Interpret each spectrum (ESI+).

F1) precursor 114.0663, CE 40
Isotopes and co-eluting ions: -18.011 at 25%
68.0496: 42
71.0291: 49
86.0712: 167 <C3H8N3+ loss of CO>
97.0647: 55
114.0663: 999 <precursor>
Interpretation: Likely formula C4H7N3O ([M+H]+, ion C4H8N3O+). RT = 367 s.
Structure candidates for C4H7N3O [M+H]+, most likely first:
- Creatinine, CN1CC(=O)NC1=N 0.34
- 3-methyl-2H-1,3,5-oxadiazin-4-imine, CN1COC=NC1=N 0.04
- none of these 0.62

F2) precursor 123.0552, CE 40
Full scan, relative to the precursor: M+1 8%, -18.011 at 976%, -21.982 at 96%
50.9999: 11
57.0532: 14
80.0493: 76 <C5H6N+ loss of HNCO>
94.0978: 15
96.0443: 30 <C5H6NO+ loss of HCN>
105.0743: 30
123.0553: 999 <precursor>
Interpretation: Likely formula C6H6N2O ([M+H]+, ion C6H7N2O+). This scan alone may not settle the call. RT = 367 s.
Structure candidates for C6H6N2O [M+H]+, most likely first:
- Nicotinamide, NC(=O)c1cccnc1 0.30
- Isonicotinamide, NC(=O)c1ccncc1 0.30
- none of these 0.40

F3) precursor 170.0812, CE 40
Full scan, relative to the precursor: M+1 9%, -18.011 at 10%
111.0917: 27
124.0762: 33
134.0601: 424 <C8H8NO+ loss of 2 H2O>
152.0707: 999 <C8H10NO2+ loss of H2O>
170.0817: 56 <precursor>
Interpretation: Likely pyridoxine, Cc1ncc(CO)c(CO)c1O or a close isomer (C8H11NO3, [M+H]+). RT = 368 s.
Structure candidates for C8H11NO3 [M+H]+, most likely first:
- pyridoxine, Cc1ncc(CO)c(CO)c1O 0.46
- none of these 0.54

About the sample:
Species: Mus musculus
Acquired on: Thermo Q Exactive Plus Orbitrap
Genotype: wild type
Material: bone marrow-derived macrophages
Treatment: untreated
Sample metadata: chromatography: HILIC; XBridge Amide (100 x 4.6mm, 3.5um)
Data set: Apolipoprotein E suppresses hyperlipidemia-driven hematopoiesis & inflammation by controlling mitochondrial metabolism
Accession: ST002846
